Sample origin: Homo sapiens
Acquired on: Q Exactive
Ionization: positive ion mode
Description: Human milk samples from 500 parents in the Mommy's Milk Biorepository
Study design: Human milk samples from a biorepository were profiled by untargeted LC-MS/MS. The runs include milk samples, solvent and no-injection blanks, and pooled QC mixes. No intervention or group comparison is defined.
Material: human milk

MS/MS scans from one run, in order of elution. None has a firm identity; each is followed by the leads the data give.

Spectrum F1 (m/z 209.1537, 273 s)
57.0704  0.070 [C4H9+ loss of C9H12O2] / 60.0813  0.023 / 80.9481  0.170 / 82.9450  0.045 / 84.9599  0.028
87.0443  0.030 [C4H7O2+ loss of C9H14] / 93.0698  0.031 [C7H9+ loss of C6H12O2] / 94.9189  0.026 / 107.0855  0.033 [C8H11+ loss of C5H10O2] / 123.0806  0.030 [C8H11O+ loss of C5H10O]
125.0599  0.023 [C7H9O2+ loss of C6H12] / 125.0963  0.046 [C8H13O+ loss of C5H8O] / 131.0856  0.028 [C10H11+ loss of C3H10O2] / 146.0300  0.033 / 151.0754  0.027 [C9H11O2+ loss of C4H10]
153.0912  0.137 [C9H13O2+ loss of C4H8] / 191.0593  0.025 / 192.1023  0.032 / 193.9322  0.023 / 209.1538  1.000 [C13H21O2+ precursor]
Interpretation: Tentative composition C13H21O2+. (p = 0.68)

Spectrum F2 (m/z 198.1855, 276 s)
62.9822  0.087 / 69.0703  0.063 [C5H9+ loss of C7H15NO] / 74.0968  0.120 [C4H12N+ loss of C8H12O] / 86.0602  0.204 [C4H8NO+ loss of C8H16] / 91.8906  0.055
94.0652  0.034 [C6H8N+ loss of C6H16O] / 95.0854  0.055 [C7H11+ loss of C5H13NO] / 98.0603  0.038 [C5H8NO+ loss of C7H16] / 100.0759  0.064 [C5H10NO+ loss of C7H14] / 107.0855  0.067 [C8H11+ loss of C4H13NO]
119.0858  0.053 / 121.1012  0.045 [C9H13+ loss of C3H11NO] / 128.9511  0.061 / 135.0807  0.045 / 146.9616  0.036
180.1023  0.056 / 198.1854  1.000 [C12H24NO+ precursor]
Interpretation: Tentative composition C12H24NO+. (p = 0.89).
Ranked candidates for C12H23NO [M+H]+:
  10% 3-ethylidene-N,N,2,4-tetramethylhexanamide, CC=C(C(C)CC)C(C)C(=O)N(C)C
  4% Azacyclotridecan-2-one, O=C1CCCCCCCCCCCN1
  3% N-octylbut-2-enamide, CC=CC(=O)NCCCCCCCC
  83% other

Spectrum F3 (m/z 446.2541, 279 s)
69.0339  0.044 [C4H5O+] / 107.0857  0.066 [C8H11+] / 119.0857  1.000 [C9H11+] / 120.0890  0.103 / 135.0806  0.278 [C9H11O+]
Interpretation: C25H36NO6+; most likely C25H32O6 as [M+NH4]+. No structure assigned. (p = 0.90).
Ranked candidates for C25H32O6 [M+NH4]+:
  13% Cc1ccc(C2OC(C(O)CO)C3OC(c4ccc(C)c(C)c4)OC(C)C3O2)cc1C
  9% Cc1ccc(C2OC3COC(c4ccc(C(C)C)cc4)OC3C(C(O)CO)O2)cc1C
  5% Cc1ccc(C2OCC3OC(c4ccc(C(C)C)cc4)OC(C(O)CO)C3O2)cc1C
  73% other
